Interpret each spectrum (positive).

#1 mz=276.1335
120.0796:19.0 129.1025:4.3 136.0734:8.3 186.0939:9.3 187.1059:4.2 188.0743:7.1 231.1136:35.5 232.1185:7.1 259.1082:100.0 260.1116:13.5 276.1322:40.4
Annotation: [M+H]+ of C14H17N3O3; a weak lead is Cyclo(S-Phe-S-Gln), NC(=O)CCC1NC(=O)C(Cc2ccccc2)NC1=O or something close to it. Class: Carboxylic acids and derivatives. Estimated probability 0.62. Retention 100 s.
Assigned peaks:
- 276.1322 precursor
- 259.1082 C14H15N2O3+ (NH3 lost)
- 231.1136 C13H15N2O2+ (CH3NO lost)
- 187.1059 C8H15N2O3+ (C6H3N lost)
- 129.1025 C6H13N2O+ (C8H5NO2 lost)
- 120.0796 C8H10N+ (C6H8N2O3 lost)
Possible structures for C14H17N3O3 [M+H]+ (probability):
- Cyclo(S-Phe-S-Gln), NC(=O)CCC1NC(=O)C(Cc2ccccc2)NC1=O, p=0.62
- not listed, p=0.38

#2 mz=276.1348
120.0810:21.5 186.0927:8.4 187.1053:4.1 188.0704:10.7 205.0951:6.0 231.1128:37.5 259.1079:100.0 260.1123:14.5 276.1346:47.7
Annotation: [M+H]+ of C14H17N3O3; a weak lead is Cyclo(S-Phe-S-Gln), NC(=O)CCC1NC(=O)C(Cc2ccccc2)NC1=O or something close to it. Class: Carboxylic acids and derivatives. Estimated probability 0.62. Retention 101 s.
Assigned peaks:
- 276.1346 precursor
- 259.1079 C14H15N2O3+ (NH3 lost)
- 231.1128 C13H15N2O2+ (CH3NO lost)
- 205.0951 C11H13N2O2+ (C3H5NO lost)
- 188.0704 C11H10NO2+ (C3H8N2O lost)
- 187.1053 C8H15N2O3+ (C6H3N lost)
- 186.0927 C12H12NO+ (C2H6N2O2 lost)
- 120.0810 C8H10N+ (C6H8N2O3 lost)
Possible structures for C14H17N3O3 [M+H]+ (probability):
- Cyclo(S-Phe-S-Gln), NC(=O)CCC1NC(=O)C(Cc2ccccc2)NC1=O, p=0.62
- not listed, p=0.38

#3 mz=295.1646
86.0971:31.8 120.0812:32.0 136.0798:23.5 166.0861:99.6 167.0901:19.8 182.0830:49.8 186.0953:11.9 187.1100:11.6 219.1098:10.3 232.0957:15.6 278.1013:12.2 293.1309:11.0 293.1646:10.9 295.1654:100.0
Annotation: Tentative composition C15H23N2O4+. A better scan would help confirm this. Estimated probability 0.57. Retention 101 s.
Assigned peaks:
- 295.1654 precursor
- 232.0957 C13H14NO3+ (C2H9NO lost)
- 187.1100 C13H15O+ (C2H8N2O3 lost)
- 166.0861 C9H12NO2+ (C6H11NO2 lost)
- 120.0812 C8H10N+ (C7H13NO4 lost)
- 86.0971 C5H12N+

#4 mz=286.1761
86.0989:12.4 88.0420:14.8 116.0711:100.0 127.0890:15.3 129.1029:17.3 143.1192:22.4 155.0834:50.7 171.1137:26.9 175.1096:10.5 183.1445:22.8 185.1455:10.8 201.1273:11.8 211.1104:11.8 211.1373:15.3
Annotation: Fragments with one fitting formula: 116.0711 C5H10NO2+. Formula candidates: C13H24N3O4+, score 0.18. Retention 101 s.

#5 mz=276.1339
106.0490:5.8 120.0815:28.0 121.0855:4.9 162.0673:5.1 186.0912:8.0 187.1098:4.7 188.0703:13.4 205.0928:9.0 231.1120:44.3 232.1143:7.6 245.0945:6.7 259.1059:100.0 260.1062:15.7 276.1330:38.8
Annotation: [M+H]+ of C14H17N3O3; a weak lead is Cyclo(S-Phe-S-Gln), NC(=O)CCC1NC(=O)C(Cc2ccccc2)NC1=O or something close to it. Class: Carboxylic acids and derivatives. Estimated probability 0.61. Retention 104 s.
Assigned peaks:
- 276.1330 precursor
- 259.1059 C14H15N2O3+ (NH3 lost)
- 245.0945 C13H13N2O3+ (CH5N lost)
- 231.1120 C13H15N2O2+ (CH3NO lost)
- 188.0703 C11H10NO2+ (C3H8N2O lost)
- 186.0912 C12H12NO+ (C2H6N2O2 lost)
- 120.0815 C8H10N+ (C6H8N2O3 lost)
- 106.0490 C3H8NO3+ (C11H10N2 lost)
Possible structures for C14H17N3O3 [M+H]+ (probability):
- Cyclo(S-Phe-S-Gln), NC(=O)CCC1NC(=O)C(Cc2ccccc2)NC1=O, p=0.61
- not listed, p=0.39

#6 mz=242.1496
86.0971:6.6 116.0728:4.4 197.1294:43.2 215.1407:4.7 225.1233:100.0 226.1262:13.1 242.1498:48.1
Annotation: Likely CC(C)CC1NC(=O)C(CCC(N)=O)NC1=O or a close isomer (C11H19N3O3, [M+H]+). Class: Carboxylic acids and derivatives. Estimated probability 0.71. Retention 105 s.
Assigned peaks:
- 242.1498 precursor
- 225.1233 C11H17N2O3+ (NH3 lost)
- 215.1407 C10H19N2O3+ (HCN lost)
- 197.1294 C10H17N2O2+ (CH3NO lost)
- 86.0971 C5H12N+ (C6H8N2O3 lost)
Possible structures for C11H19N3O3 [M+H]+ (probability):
- CC(C)CC1NC(=O)C(CCC(N)=O)NC1=O, p=0.71
- not listed, p=0.29

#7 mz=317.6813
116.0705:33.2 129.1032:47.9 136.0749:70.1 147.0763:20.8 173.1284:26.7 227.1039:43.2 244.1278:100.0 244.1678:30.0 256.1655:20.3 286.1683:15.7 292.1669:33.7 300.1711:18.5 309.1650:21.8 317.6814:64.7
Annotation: Fragments with one fitting formula: 116.0705 C5H10NO2+. Retention 113 s.

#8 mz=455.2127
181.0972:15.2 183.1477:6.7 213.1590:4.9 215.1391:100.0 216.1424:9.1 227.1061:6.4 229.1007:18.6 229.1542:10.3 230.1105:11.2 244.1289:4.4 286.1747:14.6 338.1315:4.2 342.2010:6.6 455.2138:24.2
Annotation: Likely formula C20H30N4O8 ([M+H]+, ion C20H31N4O8+). A better scan would help confirm this. Estimated probability 0.86. Retention 133 s.
Assigned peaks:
- 455.2138 precursor
- 342.2010 C16H28N3O5+ (C4H3NO3 lost)
- 338.1315 C15H20N3O6+ (C5H11NO2 lost)
- 286.1747 C13H24N3O4+ (C7H7NO4 lost)
- 244.1289 C10H18N3O4+
- 230.1105 C9H16N3O4+
- 229.1542 C11H21N2O3+
- 227.1061 C15H15O2+
- 215.1391 C10H19N2O3+
- 213.1590 C11H21N2O2+
- 183.1477 C10H19N2O+
- 181.0972 C9H13N2O2+
Possible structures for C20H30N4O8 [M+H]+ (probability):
- CC(C)C(NC(=O)C1CCCN1C(=O)C(CCC(=O)O)NC(=O)C1CCC(=O)N1)C(=O)O (in silico), p=0.13
- not listed, p=0.87

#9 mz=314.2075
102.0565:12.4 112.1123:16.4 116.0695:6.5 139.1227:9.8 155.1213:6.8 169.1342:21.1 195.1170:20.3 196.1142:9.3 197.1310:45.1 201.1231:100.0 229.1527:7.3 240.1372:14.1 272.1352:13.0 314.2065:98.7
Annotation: Likely formula C15H27N3O4 ([M+H]+, ion C15H28N3O4+). Estimated probability 0.73. Retention 138 s.
Assigned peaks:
- 314.2065 precursor
- 229.1527 C11H21N2O3+ (C4H7NO lost)
- 201.1231 C9H17N2O3+ (C6H11NO lost)
- 169.1342 C9H17N2O+ (C6H11NO3 lost)
- 139.1227 C8H15N2+ (C7H13NO4 lost)
- 116.0695 C5H10NO2+ (C10H18N2O2 lost)
- 112.1123 C7H14N+
- 102.0565 C4H8NO2+

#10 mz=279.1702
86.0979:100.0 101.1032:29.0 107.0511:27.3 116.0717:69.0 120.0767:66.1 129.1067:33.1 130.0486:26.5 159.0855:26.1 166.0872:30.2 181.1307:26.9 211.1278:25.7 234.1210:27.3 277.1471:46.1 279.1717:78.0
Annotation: The ion is C15H23N2O3+. A better scan would help confirm this. Some main peaks are unassigned, so the spectrum may be mixed. Retention 145 s.

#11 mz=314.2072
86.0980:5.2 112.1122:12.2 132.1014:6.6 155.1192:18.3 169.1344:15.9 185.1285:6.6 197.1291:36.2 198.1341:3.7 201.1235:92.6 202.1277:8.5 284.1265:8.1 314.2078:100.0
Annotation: The ion is C15H28N3O4+. Class: Carboxylic acids and derivatives. A better scan would help confirm this. Estimated probability 0.97. Retention 147 s.
Assigned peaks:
- 314.2078 precursor
- 201.1235 C9H17N2O3+ (C6H11NO lost)
- 197.1291 C10H17N2O2+ (C5H11NO2 lost)
- 185.1285 C9H17N2O2+ (C6H11NO2 lost)
- 169.1344 C9H17N2O+ (C6H11NO3 lost)
- 155.1192 C8H15N2O+ (C7H13NO3 lost)
- 132.1014 C6H14NO2+ (C9H14N2O2 lost)
- 112.1122 C7H14N+
- 86.0980 C5H12N+

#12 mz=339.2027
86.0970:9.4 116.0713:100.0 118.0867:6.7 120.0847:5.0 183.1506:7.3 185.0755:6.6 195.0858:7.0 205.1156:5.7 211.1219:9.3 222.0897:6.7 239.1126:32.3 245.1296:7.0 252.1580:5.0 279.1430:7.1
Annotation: Tentative composition C16H27N4O4+. Estimated probability 0.77. Retention 168 s.
Assigned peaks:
- 279.1430 C13H19N4O3+ (C3H8O lost)
- 252.1580 C14H22NO3+ (C2H5N3O lost)
- 245.1296 C14H17N2O2+ (C2H10N2O2 lost)
- 239.1126 C10H15N4O3+ (C6H12O lost)
- 211.1219 C14H15N2+ (C2H12N2O4 lost)
- 205.1156 C8H17N2O4+ (C8H10N2 lost)
- 195.0858 C8H11N4O2+ (C8H16O2 lost)
- 183.1506 C10H19N2O+ (C6H8N2O3 lost)
- 118.0867 C5H12NO2+
- 116.0713 C5H10NO2+
- 86.0970 C5H12N+

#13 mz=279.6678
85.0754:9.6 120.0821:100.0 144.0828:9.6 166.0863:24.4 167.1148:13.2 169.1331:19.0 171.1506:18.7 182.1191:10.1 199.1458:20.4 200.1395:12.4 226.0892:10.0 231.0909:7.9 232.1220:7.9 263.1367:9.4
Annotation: No annotation. Retention 182 s.

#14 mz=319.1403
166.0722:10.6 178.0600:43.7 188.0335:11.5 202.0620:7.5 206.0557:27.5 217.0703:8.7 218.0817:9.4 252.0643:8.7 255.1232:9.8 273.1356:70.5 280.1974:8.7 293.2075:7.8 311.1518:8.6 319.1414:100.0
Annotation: Losses from the precursor: CH2O2 to 273.1356, CH2O2 + H2O to 255.1232. Formula candidates: C15H19N4O4+, score 0.18. Retention 215 s.

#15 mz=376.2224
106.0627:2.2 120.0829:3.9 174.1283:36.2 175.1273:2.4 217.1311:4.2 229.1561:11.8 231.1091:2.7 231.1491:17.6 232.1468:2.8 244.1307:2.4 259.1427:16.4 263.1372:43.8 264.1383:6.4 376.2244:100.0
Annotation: Tentative composition C20H30N3O4+. Class: Carboxylic acids and derivatives. Estimated probability 0.88. Retention 218 s.
Assigned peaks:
- 376.2244 precursor
- 263.1372 C14H19N2O3+ (C6H11NO lost)
- 259.1427 C15H19N2O2+ (C5H11NO2 lost)
- 232.1468 C13H18N3O+ (C7H12O3 lost)
- 231.1491 C14H19N2O+ (C6H11NO3 lost)
- 174.1283 C12H16N+

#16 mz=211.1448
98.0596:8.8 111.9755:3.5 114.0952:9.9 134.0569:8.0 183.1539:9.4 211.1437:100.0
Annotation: Tentative composition C11H19N2O2+. Retention 219 s.

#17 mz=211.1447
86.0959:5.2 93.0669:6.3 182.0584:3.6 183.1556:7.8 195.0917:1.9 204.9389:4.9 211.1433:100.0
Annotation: The ion is C11H19N2O2+. A better scan would help confirm this. Retention 227 s.

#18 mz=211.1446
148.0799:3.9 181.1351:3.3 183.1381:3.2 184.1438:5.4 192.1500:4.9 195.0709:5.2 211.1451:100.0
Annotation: The ion is C11H19N2O2+. A better scan would help confirm this. Retention 233 s.

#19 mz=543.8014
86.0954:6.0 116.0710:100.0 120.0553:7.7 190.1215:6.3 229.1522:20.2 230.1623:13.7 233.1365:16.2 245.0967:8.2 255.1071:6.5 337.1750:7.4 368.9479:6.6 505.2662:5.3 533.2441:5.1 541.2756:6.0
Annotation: Fragments with one fitting formula: 116.0710 C5H10NO2+, 86.0954 C5H12N+. Retention 246 s.

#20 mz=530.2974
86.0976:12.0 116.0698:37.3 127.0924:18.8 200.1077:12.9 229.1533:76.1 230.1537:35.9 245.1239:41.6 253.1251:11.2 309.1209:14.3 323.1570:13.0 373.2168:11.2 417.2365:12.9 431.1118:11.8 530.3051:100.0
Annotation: Fragments with one fitting formula: 116.0698 C5H10NO2+, 86.0976 C5H12N+. Retention 250 s.

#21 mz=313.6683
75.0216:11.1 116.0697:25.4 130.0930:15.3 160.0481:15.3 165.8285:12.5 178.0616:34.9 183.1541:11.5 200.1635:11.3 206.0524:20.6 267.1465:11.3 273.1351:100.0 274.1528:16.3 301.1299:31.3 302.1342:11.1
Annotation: Not annotated. Retention 251 s.

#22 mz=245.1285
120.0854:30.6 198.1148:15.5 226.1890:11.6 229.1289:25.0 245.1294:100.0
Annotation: Tentative composition C14H17N2O2+. Retention 257 s.

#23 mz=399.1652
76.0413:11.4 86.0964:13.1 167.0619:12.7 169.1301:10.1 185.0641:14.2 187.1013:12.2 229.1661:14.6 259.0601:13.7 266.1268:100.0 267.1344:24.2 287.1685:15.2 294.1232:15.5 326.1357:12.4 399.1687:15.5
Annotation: Likely formula C20H22N4O5 ([M+H]+, ion C20H23N4O5+). A better scan would help confirm this. Estimated probability 0.90. Retention 260 s.
Assigned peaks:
- 399.1687 precursor
- 326.1357 C19H20NO4+ (CH3N3O lost)
- 294.1232 C17H16N3O2+ (C3H7NO3 lost)
- 266.1268 C16H16N3O+ (C4H7NO4 lost)
- 259.0601 C14H11O5+ (C6H12N4 lost)
- 167.0619 C11H7N2+
- 86.0964 C5H12N+
Possible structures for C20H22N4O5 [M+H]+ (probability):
- CC(C)C(NC(=O)c1cc2c(cn1)[nH]c1ccccc12)C(=O)NC(CO)C(=O)O (in silico), p=0.18
- not listed, p=0.82

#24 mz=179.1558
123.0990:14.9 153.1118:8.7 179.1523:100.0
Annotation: Tentative composition C11H19N2+. A better scan would help confirm this. Retention 285 s.

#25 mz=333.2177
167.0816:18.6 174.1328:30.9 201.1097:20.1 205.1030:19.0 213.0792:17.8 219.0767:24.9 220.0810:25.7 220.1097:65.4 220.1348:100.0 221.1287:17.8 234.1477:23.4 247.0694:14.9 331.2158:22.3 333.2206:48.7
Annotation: Likely formula C19H28N2O3 ([M+H]+, ion C19H29N2O3+). A better scan would help confirm this. Estimated probability 0.73. Retention 294 s.
Assigned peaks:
- 234.1477 C14H20NO2+ (C5H9NO lost)
- 221.1287 C12H17N2O2+ (C7H12O lost)
- 220.1348 C13H18NO2+ (C6H11NO lost)
- 219.0767 C11H11N2O3+ (C8H18 lost)
- 205.1030 C16H13+ (C3H16N2O3 lost)
- 167.0816 C8H11N2O2+ (C11H18O lost)

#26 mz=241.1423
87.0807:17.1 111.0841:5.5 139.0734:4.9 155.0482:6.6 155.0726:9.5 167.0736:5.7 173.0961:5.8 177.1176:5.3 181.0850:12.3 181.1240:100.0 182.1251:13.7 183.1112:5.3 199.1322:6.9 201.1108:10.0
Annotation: Tentative composition C13H21O4+. This ion alone may not settle the call. Estimated probability 0.72. Retention 297 s.
Assigned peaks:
- 201.1108 C10H17O4+ (C3H4 lost)
- 199.1322 C11H19O3+ (C2H2O lost)
- 181.1240 C11H17O2+ (C2H4O2 lost)
- 181.0850 C10H13O3+ (C3H8O lost)
- 173.0961 C12H13O+ (CH8O3 lost)
- 139.0734 C8H11O2+ (C5H10O2 lost)
- 87.0807 C5H11O+ (C8H10O3 lost)

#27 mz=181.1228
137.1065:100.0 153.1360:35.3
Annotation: Tentative composition C11H17O2+. A better scan would help confirm this. Retention 300 s.

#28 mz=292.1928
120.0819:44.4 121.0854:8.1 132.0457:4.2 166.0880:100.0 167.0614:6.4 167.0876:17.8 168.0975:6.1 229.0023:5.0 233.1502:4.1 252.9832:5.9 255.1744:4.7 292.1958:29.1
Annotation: Likely formula C17H25NO3 ([M+H]+, ion C17H26NO3+). A better scan would help confirm this. Estimated probability 0.85. Retention 302 s.
Assigned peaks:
- 166.0880 C9H12NO2+ (C8H14O lost)
- 132.0457 C8H6NO+ (C9H20O2 lost)
- 120.0819 C8H10N+ (C9H16O3 lost)
Possible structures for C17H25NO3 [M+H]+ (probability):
- Phe-C8:0, CCCCCCCC(=O)NC(Cc1ccccc1)C(=O)O, p=0.23
- CC(C)CCCCC(=O)NC(Cc1ccccc1)C(=O)O (in silico), p=0.05
- CCC(C)CCCC(=O)NC(Cc1ccccc1)C(=O)O (in silico), p=0.03
- not listed, p=0.69

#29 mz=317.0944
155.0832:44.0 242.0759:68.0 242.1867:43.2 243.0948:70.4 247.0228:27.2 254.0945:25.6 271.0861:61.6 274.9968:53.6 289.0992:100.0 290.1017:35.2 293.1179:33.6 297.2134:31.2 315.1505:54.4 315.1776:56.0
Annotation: Tentative composition C19H13N2O3+. A better scan would help confirm this. Retention 304 s.

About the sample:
Source: Staphylococcus capitis
Acquired on: maXis
Extract: methanol
Medium: Tryptic Soy Broth
Setting: healthy human skin isolate
Material: bacterial culture supernatant extract
Data set: Staphylococcus healthy skin isolates
